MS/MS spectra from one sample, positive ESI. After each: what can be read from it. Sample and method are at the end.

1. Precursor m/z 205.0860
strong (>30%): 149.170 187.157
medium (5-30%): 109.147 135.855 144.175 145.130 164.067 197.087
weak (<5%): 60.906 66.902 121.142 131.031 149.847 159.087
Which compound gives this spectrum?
Ion formula C12H13O3+; adduct and structure open. A better scan would help confirm this. Some main peaks are unassigned, so the spectrum may be mixed. Eluted at 17.4 min.

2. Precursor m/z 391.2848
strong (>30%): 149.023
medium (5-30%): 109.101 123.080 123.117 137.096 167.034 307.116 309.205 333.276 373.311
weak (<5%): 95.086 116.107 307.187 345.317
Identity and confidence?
Tentatively Dioctyl Phthalate, CCCCCCCCOC(=O)c1ccccc1C(=O)OCCCCCCCC or a related isomer (C24H38O4, [M+H]+). Class: Benzene and substituted derivatives. Eluted at 17.6 min.
Chance of each structure for C24H38O4 [M+H]+: CCCCCCCCCCOC(=O)c1ccccc1C(=O)OC(C)CC(C)C, p=5%; Dioctyl Phthalate, CCCCCCCCOC(=O)c1ccccc1C(=O)OCCCCCCCC, p=4%; 2-hexadecoxycarbonylbenzoic acid, CCCCCCCCCCCCCCCCOC(=O)c1ccccc1C(=O)O, p=3%; other, p=88%
Peak assignments: m/z 333.276 C22H37O2+ loss of C2H2O2; m/z 309.205 C18H29O4+ loss of C6H10; m/z 307.187 C18H27O4+ loss of C6H12; m/z 167.034 C8H7O4+; m/z 149.023 C8H5O3+; m/z 137.096 C9H13O+; m/z 123.117 C9H15+; m/z 123.080 C8H11O+; m/z 109.101 C8H13+; m/z 95.086 C7H11+

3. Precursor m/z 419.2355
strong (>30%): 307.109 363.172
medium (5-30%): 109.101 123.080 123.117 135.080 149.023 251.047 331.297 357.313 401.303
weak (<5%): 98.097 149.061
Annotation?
Ion C24H36O4P+, likely [M+H]+ of C24H35O4P; structure open. A better scan would help confirm this. Eluted at 17.7 min.
Peak assignments: m/z 363.172 C20H28O4P+ loss of C4H8; m/z 307.109 C16H20O4P+; m/z 251.047 C12H12O4P+; m/z 135.080 C9H11O+; m/z 123.117 C9H15+; m/z 123.080 C8H11O+; m/z 109.101 C8H13+

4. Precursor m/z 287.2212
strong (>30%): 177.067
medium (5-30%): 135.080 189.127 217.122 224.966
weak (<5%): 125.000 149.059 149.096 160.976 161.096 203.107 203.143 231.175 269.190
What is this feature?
Ion formula probably C16H31O4+. A better scan would help confirm this. Eluted at 17.9 min.

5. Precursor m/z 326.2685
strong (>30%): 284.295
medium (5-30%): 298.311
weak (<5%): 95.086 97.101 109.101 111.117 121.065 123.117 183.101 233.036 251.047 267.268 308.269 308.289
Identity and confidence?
Ion formula C19H36NO3+; adduct and structure open. A better scan would help confirm this. Eluted at 18.2 min.

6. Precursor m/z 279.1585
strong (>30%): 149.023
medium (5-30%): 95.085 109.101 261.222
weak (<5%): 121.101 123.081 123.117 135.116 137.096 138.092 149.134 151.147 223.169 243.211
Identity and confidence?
Ion C16H23O4+, likely [M+H]+ of C16H22O4; structure open. Class: Benzene and substituted derivatives. A better scan would help confirm this. Eluted at 18.3 min.
Chance of each structure for C16H22O4 [M+H]+: Dibutyl phthalate, CCCCOC(=O)c1ccccc1C(=O)OCCCC, p=18%; Diisobutyl phthalate, CC(C)COC(=O)c1ccccc1C(=O)OCC(C)C, p=12%; Octyl hydrogen phthalate, CCCCCCCCOC(=O)c1ccccc1C(=O)O, p=9%; MEHP, CCCCC(CC)COC(=O)c1ccccc1C(=O)O, p=7%; other, p=54%
Peak assignments: m/z 149.023 C8H5O3+; m/z 121.101 C9H13+; m/z 109.101 C8H13+; m/z 95.085 C7H11+

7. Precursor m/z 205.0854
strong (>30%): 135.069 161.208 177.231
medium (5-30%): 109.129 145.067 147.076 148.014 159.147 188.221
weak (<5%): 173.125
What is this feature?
Ion formula C12H13O3+; adduct and structure open. A better scan would help confirm this. Some main peaks are unassigned, so the spectrum may be mixed. Eluted at 18.4 min.

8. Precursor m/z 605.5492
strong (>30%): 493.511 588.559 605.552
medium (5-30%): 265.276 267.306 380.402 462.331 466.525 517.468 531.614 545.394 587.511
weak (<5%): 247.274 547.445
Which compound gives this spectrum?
Ion formula C39H73O4+; adduct and structure open. A better scan would help confirm this. Some main peaks are unassigned, so the spectrum may be mixed. Eluted at 18.6 min.

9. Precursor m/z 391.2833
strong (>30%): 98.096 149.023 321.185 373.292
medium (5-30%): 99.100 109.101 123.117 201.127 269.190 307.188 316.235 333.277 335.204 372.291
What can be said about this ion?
Ion formula probably C24H39O4+. A better scan would help confirm this. Eluted at 18.8 min.

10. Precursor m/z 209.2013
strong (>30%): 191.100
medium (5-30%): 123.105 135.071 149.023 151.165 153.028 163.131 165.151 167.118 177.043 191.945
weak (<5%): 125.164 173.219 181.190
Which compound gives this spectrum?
Ion formula C13H25N2+; adduct and structure open. A better scan would help confirm this. Some main peaks are unassigned, so the spectrum may be mixed. Eluted at 19.1 min.

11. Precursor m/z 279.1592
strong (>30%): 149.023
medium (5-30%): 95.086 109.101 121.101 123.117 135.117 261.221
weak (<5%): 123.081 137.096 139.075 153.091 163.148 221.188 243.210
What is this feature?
Ion C16H23O4+, likely [M+H]+ of C16H22O4; structure open. Class: Benzene and substituted derivatives. Eluted at 19.3 min.
Chance of each structure for C16H22O4 [M+H]+: Dibutyl phthalate, CCCCOC(=O)c1ccccc1C(=O)OCCCC, p=20%; Diisobutyl phthalate, CC(C)COC(=O)c1ccccc1C(=O)OCC(C)C, p=11%; MEHP, CCCCC(CC)COC(=O)c1ccccc1C(=O)O, p=6%; Octyl hydrogen phthalate, CCCCCCCCOC(=O)c1ccccc1C(=O)O, p=4%; other, p=59%
Peak assignments: m/z 149.023 C8H5O3+; m/z 137.096 C9H13O+; m/z 135.117 C10H15+; m/z 123.117 C9H15+; m/z 121.101 C9H13+; m/z 109.101 C8H13+; m/z 95.086 C7H11+

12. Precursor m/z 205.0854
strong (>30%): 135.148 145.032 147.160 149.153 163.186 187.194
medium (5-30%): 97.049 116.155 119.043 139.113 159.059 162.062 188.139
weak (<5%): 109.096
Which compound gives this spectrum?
Ion formula C12H13O3+; adduct and structure open. A better scan would help confirm this. Some main peaks are unassigned, so the spectrum may be mixed. Eluted at 19.6 min.

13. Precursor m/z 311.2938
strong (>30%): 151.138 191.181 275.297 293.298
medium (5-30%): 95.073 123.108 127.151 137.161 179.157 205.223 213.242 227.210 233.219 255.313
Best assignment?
Ion formula C20H39O2+; adduct and structure open. A better scan would help confirm this. Some main peaks are unassigned, so the spectrum may be mixed. Eluted at 19.7 min.

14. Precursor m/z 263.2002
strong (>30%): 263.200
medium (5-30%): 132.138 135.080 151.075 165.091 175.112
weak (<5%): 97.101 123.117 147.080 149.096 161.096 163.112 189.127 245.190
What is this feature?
Ion C17H27O2+, likely [M+H]+ of C17H26O2; structure open. Eluted at 20.1 min.
Peak assignments: m/z 263.200 C17H27O2+ (precursor); m/z 245.190 C17H25O+ loss of H2O; m/z 189.127 C13H17O+ loss of C4H10O; m/z 175.112 C12H15O+ loss of C5H12O; m/z 165.091 C10H13O2+ loss of C7H14; m/z 163.112 C11H15O+; m/z 161.096 C11H13O+; m/z 151.075 C9H11O2+; m/z 149.096 C10H13O+; m/z 147.080 C10H11O+; m/z 135.080 C9H11O+; m/z 123.117 C9H15+; m/z 97.101 C7H13+

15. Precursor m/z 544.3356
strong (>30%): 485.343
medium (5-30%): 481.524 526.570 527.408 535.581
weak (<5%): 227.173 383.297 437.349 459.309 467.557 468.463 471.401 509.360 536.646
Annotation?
Ion formula C26H52NNaO7P+; adduct and structure open. A better scan would help confirm this. Eluted at 20.2 min.

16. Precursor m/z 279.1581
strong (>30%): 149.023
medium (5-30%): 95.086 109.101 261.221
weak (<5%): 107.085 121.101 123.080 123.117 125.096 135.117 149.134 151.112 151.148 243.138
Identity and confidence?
Ion C16H23O4+, likely [M+H]+ of C16H22O4; structure open. Class: Benzene and substituted derivatives. A better scan would help confirm this. Eluted at 20.3 min.
Chance of each structure for C16H22O4 [M+H]+: Dibutyl phthalate, CCCCOC(=O)c1ccccc1C(=O)OCCCC, p=18%; Diisobutyl phthalate, CC(C)COC(=O)c1ccccc1C(=O)OCC(C)C, p=10%; MEHP, CCCCC(CC)COC(=O)c1ccccc1C(=O)O, p=5%; Octyl hydrogen phthalate, CCCCCCCCOC(=O)c1ccccc1C(=O)O, p=4%; other, p=63%
Peak assignments: m/z 149.023 C8H5O3+; m/z 109.101 C8H13+; m/z 95.086 C7H11+

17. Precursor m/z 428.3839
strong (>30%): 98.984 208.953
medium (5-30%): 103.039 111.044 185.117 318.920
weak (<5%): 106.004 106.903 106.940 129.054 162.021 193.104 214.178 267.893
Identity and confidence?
Ion formula probably C24H50N3O3+. A better scan would help confirm this. Some main peaks are unassigned, so the spectrum may be mixed. Eluted at 20.3 min.

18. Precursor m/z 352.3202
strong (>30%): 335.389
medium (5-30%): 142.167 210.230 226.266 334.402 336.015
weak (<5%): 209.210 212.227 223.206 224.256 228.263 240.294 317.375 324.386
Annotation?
Ion formula C22H42NO2+; adduct and structure open. A better scan would help confirm this. Some main peaks are unassigned, so the spectrum may be mixed. Eluted at 20.7 min.

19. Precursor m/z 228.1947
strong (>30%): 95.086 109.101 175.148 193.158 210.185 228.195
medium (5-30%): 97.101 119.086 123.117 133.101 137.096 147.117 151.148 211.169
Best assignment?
Ion formula C13H26NO2+; adduct and structure open. A better scan would help confirm this. Eluted at 20.9 min.
Peak assignments: m/z 228.195 C13H26NO2+ (precursor); m/z 211.169 C13H23O2+ loss of NH3; m/z 210.185 C13H24NO+ loss of H2O; m/z 193.158 C13H21O+ loss of H2O + NH3; m/z 175.148 C13H19+ loss of 2 H2O + NH3; m/z 151.148 C11H19+ loss of C2H7NO2; m/z 147.117 C11H15+ loss of C2H11NO2; m/z 133.101 C10H13+ loss of C3H13NO2; m/z 123.117 C9H15+; m/z 119.086 C9H11+; m/z 109.101 C8H13+; m/z 97.101 C7H13+; m/z 95.086 C7H11+

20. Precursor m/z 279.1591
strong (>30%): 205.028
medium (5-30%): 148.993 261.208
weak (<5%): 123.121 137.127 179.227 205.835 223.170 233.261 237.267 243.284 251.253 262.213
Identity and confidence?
Ion formula C16H23O4+; adduct and structure open. A better scan would help confirm this. Some main peaks are unassigned, so the spectrum may be mixed. Eluted at 21.4 min.

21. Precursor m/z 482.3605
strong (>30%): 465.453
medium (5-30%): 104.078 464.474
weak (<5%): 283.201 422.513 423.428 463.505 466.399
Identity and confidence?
Ion formula C24H53NO6P+; adduct and structure open. A better scan would help confirm this. Some main peaks are unassigned, so the spectrum may be mixed. Eluted at 21.4 min.

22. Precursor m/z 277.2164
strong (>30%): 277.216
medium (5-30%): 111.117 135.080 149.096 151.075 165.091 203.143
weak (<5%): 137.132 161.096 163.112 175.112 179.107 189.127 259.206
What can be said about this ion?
Ion formula probably C18H29O2+. Eluted at 21.5 min.
Peak assignments: m/z 277.216 C18H29O2+ (precursor); m/z 259.206 C18H27O+ loss of H2O; m/z 203.143 C14H19O+ loss of C4H10O; m/z 189.127 C13H17O+ loss of C5H12O; m/z 179.107 C11H15O2+ loss of C7H14; m/z 175.112 C12H15O+; m/z 165.091 C10H13O2+; m/z 163.112 C11H15O+; m/z 161.096 C11H13O+; m/z 151.075 C9H11O2+; m/z 149.096 C10H13O+; m/z 137.132 C10H17+; m/z 135.080 C9H11O+; m/z 111.117 C8H15+

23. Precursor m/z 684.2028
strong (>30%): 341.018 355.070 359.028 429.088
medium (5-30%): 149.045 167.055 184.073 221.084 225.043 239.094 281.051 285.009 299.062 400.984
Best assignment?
Likely siloxane background ion. Eluted at 21.6 min.

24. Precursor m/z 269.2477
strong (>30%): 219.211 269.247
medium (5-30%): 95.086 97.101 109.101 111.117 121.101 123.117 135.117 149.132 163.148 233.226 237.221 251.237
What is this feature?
Ion C17H33O2+, likely [M+H]+ of C17H32O2; structure open. Eluted at 21.7 min.
Peak assignments: m/z 269.247 C17H33O2+ (precursor); m/z 251.237 C17H31O+ loss of H2O; m/z 237.221 C16H29O+ loss of CH4O; m/z 233.226 C17H29+ loss of 2 H2O; m/z 219.211 C16H27+ loss of CH6O2; m/z 135.117 C10H15+; m/z 123.117 C9H15+; m/z 121.101 C9H13+; m/z 111.117 C8H15+; m/z 109.101 C8H13+; m/z 97.101 C7H13+; m/z 95.086 C7H11+

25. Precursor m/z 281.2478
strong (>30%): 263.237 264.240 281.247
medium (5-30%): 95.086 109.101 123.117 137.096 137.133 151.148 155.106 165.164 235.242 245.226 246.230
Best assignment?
Ion formula C18H33O2+; adduct and structure open. Eluted at 21.8 min.
Peak assignments: m/z 281.247 C18H33O2+ (precursor); m/z 263.237 C18H31O+ loss of H2O; m/z 245.226 C18H29+ loss of 2 H2O; m/z 235.242 C17H31+ loss of CH2O2; m/z 165.164 C12H21+; m/z 155.106 C9H15O2+; m/z 151.148 C11H19+; m/z 137.133 C10H17+; m/z 137.096 C9H13O+; m/z 123.117 C9H15+; m/z 109.101 C8H13+; m/z 95.086 C7H11+

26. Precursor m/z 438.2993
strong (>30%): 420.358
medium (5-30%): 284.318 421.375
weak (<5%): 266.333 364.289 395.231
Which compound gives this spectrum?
Ion formula C21H45NO6P+; adduct and structure open. A better scan would help confirm this. Some main peaks are unassigned, so the spectrum may be mixed. Eluted at 21.9 min.

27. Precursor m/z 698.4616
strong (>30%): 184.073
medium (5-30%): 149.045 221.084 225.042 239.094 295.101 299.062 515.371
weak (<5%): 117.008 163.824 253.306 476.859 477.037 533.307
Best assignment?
Ranked ion formulas (unconfirmed): C41H64NO8+, score 0.08. Eluted at 22.0 min.

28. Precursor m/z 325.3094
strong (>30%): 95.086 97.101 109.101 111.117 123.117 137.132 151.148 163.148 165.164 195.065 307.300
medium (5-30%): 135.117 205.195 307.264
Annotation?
Ion C21H41O2+, likely [M+H]+ of C21H40O2; structure open. Eluted at 22.4 min.
Peak assignments: m/z 307.300 C21H39O+ loss of H2O; m/z 165.164 C12H21+; m/z 163.148 C12H19+; m/z 151.148 C11H19+; m/z 137.132 C10H17+; m/z 135.117 C10H15+; m/z 123.117 C9H15+; m/z 111.117 C8H15+; m/z 109.101 C8H13+; m/z 97.101 C7H13+; m/z 95.086 C7H11+

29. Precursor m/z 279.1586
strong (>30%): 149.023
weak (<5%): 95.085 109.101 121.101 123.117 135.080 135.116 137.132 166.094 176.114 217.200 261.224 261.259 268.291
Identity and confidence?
Tentatively Dibutyl phthalate, CCCCOC(=O)c1ccccc1C(=O)OCCCC or a related isomer (C16H22O4, [M+H]+). Class: Benzene and substituted derivatives. Eluted at 22.4 min.
Chance of each structure for C16H22O4 [M+H]+: Dibutyl phthalate, CCCCOC(=O)c1ccccc1C(=O)OCCCC, p=50%; Diisobutyl phthalate, CC(C)COC(=O)c1ccccc1C(=O)OCC(C)C, p=7%; MEHP, CCCCC(CC)COC(=O)c1ccccc1C(=O)O, p=5%; other, p=38%
Peak assignments: m/z 149.023 C8H5O3+; m/z 109.101 C8H13+

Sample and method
Source: Homo sapiens
MS platform: LTQ Orbitrap Velos
This injection: time: 48 h; treatment: mock infection (control); method: lipidomics LC-MS/MS, HSST3 column, positive mode; material: primary lung fibroblasts
Title: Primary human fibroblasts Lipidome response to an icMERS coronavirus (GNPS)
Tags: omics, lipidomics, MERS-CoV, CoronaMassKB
